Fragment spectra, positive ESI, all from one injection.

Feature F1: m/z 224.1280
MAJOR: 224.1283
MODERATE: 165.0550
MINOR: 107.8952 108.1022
Neutral losses: C3H9N to 165.0550. Best ion formula, uncertain: C12H18NO3+. RT 634 s.

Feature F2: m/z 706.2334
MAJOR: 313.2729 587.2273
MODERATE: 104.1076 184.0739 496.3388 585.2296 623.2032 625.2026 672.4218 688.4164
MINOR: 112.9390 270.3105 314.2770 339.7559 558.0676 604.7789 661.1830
Low-mass fragments fit 104.1076 C5H14NO+. Ranked ion formulas (unconfirmed): C33H40NO16+ (score 0.41, explains 65%). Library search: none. RT 635 s.

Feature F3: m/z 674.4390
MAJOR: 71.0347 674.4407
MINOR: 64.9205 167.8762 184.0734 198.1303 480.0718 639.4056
Best ion formula, uncertain: C35H65NO9P+. This scan alone may not settle the call. RT 636 s.

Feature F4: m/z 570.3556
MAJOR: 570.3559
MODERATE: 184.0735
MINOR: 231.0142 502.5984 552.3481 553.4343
Neutral losses: H2O to 552.3481. Probably LPC 22:5, C30H52NO7P, as [M+H]+. This scan alone may not settle the call. RT 638 s.

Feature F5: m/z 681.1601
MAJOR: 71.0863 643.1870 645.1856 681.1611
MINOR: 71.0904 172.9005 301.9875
Neutral losses: HCl to 645.1856. Low-mass fragments fit 71.0863 C5H11+. Formula: undetermined. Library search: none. RT 639 s.

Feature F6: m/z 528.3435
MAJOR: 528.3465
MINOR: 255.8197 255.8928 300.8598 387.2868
Best ion formula, uncertain: C26H52NNaO6P+. Another ion of the same compound would help confirm this. RT 640 s.

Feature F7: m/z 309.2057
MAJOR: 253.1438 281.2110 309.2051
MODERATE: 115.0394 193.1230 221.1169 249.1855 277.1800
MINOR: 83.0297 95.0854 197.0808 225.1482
Neutral losses: CO to 281.2110, CH4O to 277.1800, C4H8 to 253.1438, C2H4O2 to 249.1855. Best ion formula, uncertain: C18H29O4+. This spectrum alone may not be enough to confirm it. RT 641 s.

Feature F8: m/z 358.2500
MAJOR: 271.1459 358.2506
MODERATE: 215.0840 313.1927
Neutral losses: C2H7N to 313.1927. Fragment formulas: 313.1927 C19H25N2O2+, 271.1459 C16H19N2O2+. Best ion formula, uncertain: C21H32N3O2+. RT 645 s.

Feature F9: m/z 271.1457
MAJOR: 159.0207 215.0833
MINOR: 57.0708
Neutral losses: C4H8 to 215.0833. Fragments: 215.0833 C10H16O3P+, 159.0207 C6H8O3P+, 57.0708 C4H9+. Likely formula C14H23O3P ([M+H]+, ion C14H24O3P+). Class: Benzene and substituted derivatives. RT 646 s.
Ranked candidates for C14H23O3P [M+H]+: (2,4-ditert-butylphenyl) dihydrogen phosphite, CC(C)(C)c1ccc(OP(O)O)c(C(C)(C)C)c1, p=0.19; not listed, p=0.81

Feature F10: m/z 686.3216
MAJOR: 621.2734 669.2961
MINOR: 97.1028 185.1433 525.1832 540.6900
Neutral losses: NH3 to 669.2961. Low-mass fragments fit 97.1028 C7H13+. Ranked ion formulas (unconfirmed): C42H44N3O6+ (score 0.28, explains 80%). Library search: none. RT 652 s.

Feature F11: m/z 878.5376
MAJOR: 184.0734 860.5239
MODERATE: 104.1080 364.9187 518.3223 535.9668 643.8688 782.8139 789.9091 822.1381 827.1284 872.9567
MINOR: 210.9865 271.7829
Neutral losses: H2O to 860.5239. Low-mass fragments fit 104.1080 C5H14NO+. Formula: undetermined. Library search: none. RT 654 s.

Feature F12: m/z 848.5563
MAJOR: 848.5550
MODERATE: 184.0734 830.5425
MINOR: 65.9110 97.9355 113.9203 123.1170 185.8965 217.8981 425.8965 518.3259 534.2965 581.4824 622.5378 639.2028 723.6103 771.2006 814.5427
Neutral losses: H2O to 830.5425. Low-mass fragments fit 123.1170 C9H15+. Formula: undetermined. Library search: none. RT 667 s.

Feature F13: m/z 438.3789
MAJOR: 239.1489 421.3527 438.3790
Neutral losses: NH3 to 421.3527. Likely formula C23H48O6 ([M+NH4]+, ion C23H52NO6+). Class: Organooxygen compounds. This scan alone may not settle the call. RT 671 s.
Ranked candidates for C23H48O6 [M+NH4]+: 2-[2-[2-[2-(2-tridecoxyethoxy)ethoxy]ethoxy]ethoxy]ethanol, CCCCCCCCCCCCCOCCOCCOCCOCCOCCO, p=0.29; not listed, p=0.71

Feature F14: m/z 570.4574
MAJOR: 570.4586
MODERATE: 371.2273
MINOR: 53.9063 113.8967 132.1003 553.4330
Neutral losses: NH3 to 553.4330. Likely formula C29H60O9 ([M+NH4]+, ion C29H64NO9+). This scan alone may not settle the call. RT 672 s.
Ranked candidates for C29H60O9 [M+NH4]+: CCCCCCCCCCCC(C)OCCOCCOCCOCCOCCOCCOCCOCCO, p=0.19; CCCCCCCCCCCCCOCCOCCOCCOCCOCCOCCOCCOCCO, p=0.05; not listed, p=0.76

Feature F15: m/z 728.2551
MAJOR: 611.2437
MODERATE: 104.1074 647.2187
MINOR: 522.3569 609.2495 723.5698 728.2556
Low-mass fragments fit 104.1074 C5H14NO+. Ranked ion formulas (unconfirmed): C29H46NO20+ (score 0.12, explains 73%). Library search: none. RT 672 s.

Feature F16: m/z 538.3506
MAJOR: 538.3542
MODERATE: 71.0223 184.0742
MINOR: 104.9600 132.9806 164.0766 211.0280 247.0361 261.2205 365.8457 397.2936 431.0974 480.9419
Assigned ions: 397.2936 C23H41O5+, 261.2205 C18H29O+, 184.0742 C5H15NO4P+. Likely formula C26H52NO8P ([M+H]+, ion C26H53NO8P+). RT 674 s.

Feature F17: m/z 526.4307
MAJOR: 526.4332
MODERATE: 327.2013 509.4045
Neutral losses: NH3 to 509.4045. Likely formula C27H56O8 ([M+NH4]+, ion C27H60NO8+). Class: Organooxygen compounds. This scan alone may not settle the call. RT 680 s.

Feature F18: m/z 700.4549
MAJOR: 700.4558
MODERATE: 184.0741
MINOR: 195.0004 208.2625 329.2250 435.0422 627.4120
Likely formula C37H66NO9P ([M+H]+, ion C37H67NO9P+). RT 686 s.

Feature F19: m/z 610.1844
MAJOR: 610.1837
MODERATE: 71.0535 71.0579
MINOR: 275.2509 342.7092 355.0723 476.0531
Likely siloxane background ion. This scan alone may not settle the call. RT 687 s.

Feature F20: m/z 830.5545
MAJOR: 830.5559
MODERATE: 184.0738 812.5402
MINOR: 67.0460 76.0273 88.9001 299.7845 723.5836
Neutral losses: H2O to 812.5402. Fragment formulas: 812.5402 C44H79NO10P+, 723.5836 C43H79O8+, 184.0738 C5H15NO4P+. Best ion formula, uncertain: C44H81NO11P+. RT 688 s.
Ranked candidates: CCCCCC=CCC1C(O)CC(=O)C1CC1OC1CCCC(=O)OC(COC(=O)CCCCCCCCCCCCCCC)COP(=O)([O-])OCC[N+](C)(C)C as [M+H]+, p=0.20; CCCCCC=CCC1C(O)CC(=O)C1CC1OC1CCCC(=O)OC(COC(=O)CCCCCCCCCCCCCCC)COP(=O)(O)OCC[N+](C)(C)C as [M]+, p=0.08; p-isopge2-pc, CCCCCCCCCCCCCCCC(=O)OCC(COP(=O)(O)OCC[N+](C)(C)C)OC(=O)CCCC=CCC1C(=O)CC(O)C1C=CC(O)CCCCC as [M]+, p=0.07; CCCCCCCCCCCCCCCC(=O)OCC(COP(=O)([O-])OCC[N+](C)(C)C)OC(=O)CCCC=CCC1C2CC(OO2)C1C=CC(O)CCCCC as [M+H]+, p=0.05; p-isopge2-pc, CCCCCCCCCCCCCCCC(=O)OCC(COP(=O)([O-])OCC[N+](C)(C)C)OC(=O)CCCC=CCC1C(=O)CC(O)C1C=CC(O)CCCCC as [M+H]+, p=0.05; not listed, p=0.55

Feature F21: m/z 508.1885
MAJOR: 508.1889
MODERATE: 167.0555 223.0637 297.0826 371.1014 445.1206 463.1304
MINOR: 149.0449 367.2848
Likely siloxane background ion. This scan alone may not settle the call. RT 688 s.

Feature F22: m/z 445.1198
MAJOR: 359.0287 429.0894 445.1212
Best ion formula, uncertain: C23H20F3N2O2S+. Another ion of the same compound would help confirm this. RT 689 s.

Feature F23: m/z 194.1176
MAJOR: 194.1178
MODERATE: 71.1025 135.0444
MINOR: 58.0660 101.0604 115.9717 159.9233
Neutral losses: C3H9N to 135.0444. Assigned ions: 135.0444 C8H7O2+, 58.0660 C3H8N+. Best ion formula, uncertain: C11H16NO2+. RT 689 s.

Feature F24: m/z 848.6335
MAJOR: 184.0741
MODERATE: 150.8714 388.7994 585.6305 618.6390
Main product ions: 585.6305 C42H81+, 184.0741 C5H15NO4P+. Best ion formula, uncertain: C46H91NO10P+. RT 692 s.

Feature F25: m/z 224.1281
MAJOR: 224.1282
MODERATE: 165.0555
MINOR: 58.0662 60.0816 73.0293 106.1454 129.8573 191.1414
Neutral losses: C3H9N to 165.0555. Main product ions: 165.0555 C9H9O3+, 73.0293 C3H5O2+. Best ion formula, uncertain: C12H18NO3+. RT 692 s.

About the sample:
Source: Mus musculus
MS platform: Q Exactive
Preparation in this study: Mouse whole brain chloroform lipid extract diluted 3x; reverse phase LC, Q Exactive, positive electrospray, MS/MS with inclusion list at several collision energies.
This injection: extract: chloroform lipid extract, 3x diluted; genotype: wild type; material: whole brain
Title: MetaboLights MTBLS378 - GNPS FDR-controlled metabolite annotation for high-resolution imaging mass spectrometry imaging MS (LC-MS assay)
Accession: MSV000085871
